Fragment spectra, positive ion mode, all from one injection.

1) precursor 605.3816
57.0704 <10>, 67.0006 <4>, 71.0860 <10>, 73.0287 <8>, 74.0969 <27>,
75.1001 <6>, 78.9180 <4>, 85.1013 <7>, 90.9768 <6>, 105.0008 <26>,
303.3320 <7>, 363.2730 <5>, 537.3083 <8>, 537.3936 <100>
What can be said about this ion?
Fragments with one fitting formula: 85.1013 C6H13+, 74.0969 C4H12N+, 73.0287 C3H5O2+, 71.0860 C5H11+. RT = 7.5 min

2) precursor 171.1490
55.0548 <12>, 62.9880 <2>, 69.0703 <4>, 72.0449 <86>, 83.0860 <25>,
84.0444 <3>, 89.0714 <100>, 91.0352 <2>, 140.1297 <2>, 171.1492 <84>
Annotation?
Ion C9H19N2O+, likely [M+H]+ of C9H18N2O; structure open. Estimated probability 0.90. RT = 9.4 min.
Candidates for C9H18N2O [M+H]+, with the chance of each: 28% 3-Cyclohexyl-1,1-dimethylurea, CN(C)C(=O)NC1CCCCC1; 72% not listed
Annotated peaks: 171.1492 = C9H19N2O+ (precursor); 89.0714 = C3H9N2O+; 83.0860 = C6H11+; 72.0449 = C3H6NO+; 69.0703 = C5H9+; 55.0548 = C4H7+

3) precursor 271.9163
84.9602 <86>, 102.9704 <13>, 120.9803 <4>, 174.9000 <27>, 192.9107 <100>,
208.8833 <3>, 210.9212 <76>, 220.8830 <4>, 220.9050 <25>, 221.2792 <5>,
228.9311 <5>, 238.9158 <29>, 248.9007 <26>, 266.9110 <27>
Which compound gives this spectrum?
Reads as inorganic or metal-containing ion. Estimated probability 0.80. RT = 8.3 min

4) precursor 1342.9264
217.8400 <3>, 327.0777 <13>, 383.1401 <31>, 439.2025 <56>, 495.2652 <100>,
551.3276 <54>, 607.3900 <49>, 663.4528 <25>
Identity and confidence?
Likely Tris(2,4-di-tert-butylphenyl)phosphate, CC(C)(C)c1ccc(OP(=O)(Oc2ccc(C(C)(C)C)cc2C(C)(C)C)Oc2ccc(C(C)(C)C)cc2C(C)(C)C)c(C(C)(C)C)c1 (C42H63O4P, [2M+NH4]+). Another ion of the same compound would help confirm this. Estimated probability 0.80. RT = 7.7 min.
Annotated peaks: 439.2025 = C26H32O4P+; 383.1401 = C22H24O4P+; 327.0777 = C18H16O4P+

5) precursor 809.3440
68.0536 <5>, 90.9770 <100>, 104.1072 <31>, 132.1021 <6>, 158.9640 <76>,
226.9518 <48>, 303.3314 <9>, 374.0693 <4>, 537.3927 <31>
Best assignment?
Fragments with one fitting formula: 132.1021 C6H14NO2+, 104.1072 C5H14NO+. RT = 7.5 min

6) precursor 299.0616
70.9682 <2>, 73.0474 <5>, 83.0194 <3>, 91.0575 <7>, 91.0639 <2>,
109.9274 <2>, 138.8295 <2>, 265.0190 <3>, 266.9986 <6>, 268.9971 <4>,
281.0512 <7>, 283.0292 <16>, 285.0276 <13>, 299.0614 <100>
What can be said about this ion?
Reads as metal adduct ion. Estimated probability 0.52. RT = 9.0 min

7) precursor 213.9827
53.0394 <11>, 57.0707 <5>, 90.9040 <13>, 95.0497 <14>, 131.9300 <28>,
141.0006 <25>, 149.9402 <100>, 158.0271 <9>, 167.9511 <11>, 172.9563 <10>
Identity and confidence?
Reads as inorganic or metal-containing ion. This scan alone may not settle the call. Estimated probability 0.78. RT = 8.2 min

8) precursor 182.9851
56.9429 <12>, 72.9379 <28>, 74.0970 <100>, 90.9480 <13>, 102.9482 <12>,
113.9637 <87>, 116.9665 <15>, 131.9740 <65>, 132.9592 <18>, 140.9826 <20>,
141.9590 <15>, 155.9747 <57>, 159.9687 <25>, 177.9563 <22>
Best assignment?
Reads as inorganic or metal-containing ion. Estimated probability 0.80. RT = 8.8 min

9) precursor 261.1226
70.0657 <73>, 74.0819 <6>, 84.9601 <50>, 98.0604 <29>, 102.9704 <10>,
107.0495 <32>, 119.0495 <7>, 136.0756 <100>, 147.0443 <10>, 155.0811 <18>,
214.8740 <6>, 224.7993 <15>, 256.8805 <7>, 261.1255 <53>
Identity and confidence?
Fragments with one fitting formula: 155.0811 C7H11N2O2+, 136.0756 C8H10NO+, 107.0495 C7H7O+, 98.0604 C5H8NO+. RT = 8.2 min

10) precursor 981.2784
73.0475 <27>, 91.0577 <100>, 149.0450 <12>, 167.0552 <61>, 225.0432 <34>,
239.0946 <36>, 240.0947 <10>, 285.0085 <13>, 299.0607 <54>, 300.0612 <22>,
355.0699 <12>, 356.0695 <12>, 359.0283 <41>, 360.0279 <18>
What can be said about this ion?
Reads as siloxane background ion. Estimated probability 0.95. RT = 7.8 min

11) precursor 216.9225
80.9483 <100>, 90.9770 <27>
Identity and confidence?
Reads as salt cluster ion (C2H2O4ClNa4+). Estimated probability 0.97. RT = 7.6 min

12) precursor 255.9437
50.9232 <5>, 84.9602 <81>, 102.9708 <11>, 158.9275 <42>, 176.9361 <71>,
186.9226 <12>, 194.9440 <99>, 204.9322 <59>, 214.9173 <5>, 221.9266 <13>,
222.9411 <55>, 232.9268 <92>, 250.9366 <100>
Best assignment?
Reads as inorganic or metal-containing ion. Estimated probability 0.80. RT = 8.2 min

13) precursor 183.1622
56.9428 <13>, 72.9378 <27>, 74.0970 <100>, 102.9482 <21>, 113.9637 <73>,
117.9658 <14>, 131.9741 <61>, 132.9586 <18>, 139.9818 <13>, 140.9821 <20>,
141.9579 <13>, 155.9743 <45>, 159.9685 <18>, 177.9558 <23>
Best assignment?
No confident match or formula. RT = 8.9 min

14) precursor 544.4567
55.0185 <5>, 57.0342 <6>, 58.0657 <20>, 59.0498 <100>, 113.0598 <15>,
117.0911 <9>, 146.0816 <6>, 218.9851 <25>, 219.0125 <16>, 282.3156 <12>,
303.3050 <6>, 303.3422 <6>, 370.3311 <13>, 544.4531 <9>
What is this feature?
Best ion formula, uncertain: C31H62NO6+. Estimated probability 0.68. RT = 7.2 min.
Annotated peaks: 544.4531 = C31H62NO6+ (precursor); 370.3311 = C22H44NO3+; 282.3156 = C19H40N+; 146.0816 = C6H12NO3+; 117.0911 = C6H13O2+; 113.0598 = C6H9O2+; 59.0498 = C3H7O+; 58.0657 = C3H8N+; 57.0342 = C3H5O+; 55.0185 = C3H3O+

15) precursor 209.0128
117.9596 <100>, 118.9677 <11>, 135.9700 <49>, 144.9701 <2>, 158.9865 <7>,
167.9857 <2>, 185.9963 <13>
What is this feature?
Reads as inorganic or metal-containing ion. Estimated probability 0.80. RT = 8.1 min

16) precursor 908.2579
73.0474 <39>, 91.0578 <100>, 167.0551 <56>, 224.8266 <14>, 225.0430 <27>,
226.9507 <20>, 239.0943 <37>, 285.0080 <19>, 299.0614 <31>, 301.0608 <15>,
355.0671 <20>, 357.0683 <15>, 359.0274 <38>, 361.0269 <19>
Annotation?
No annotation. RT = 7.2 min

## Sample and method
Source: Bacillus subtilis
Mass spectrometer: Q Exactive HF
Study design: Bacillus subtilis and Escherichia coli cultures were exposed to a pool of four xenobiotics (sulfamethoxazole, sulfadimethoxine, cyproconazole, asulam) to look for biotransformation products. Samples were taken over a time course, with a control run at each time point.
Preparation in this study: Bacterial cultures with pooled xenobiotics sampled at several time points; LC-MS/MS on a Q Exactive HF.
Sample metadata: time: time point 1; method: Q Exactive HF
Data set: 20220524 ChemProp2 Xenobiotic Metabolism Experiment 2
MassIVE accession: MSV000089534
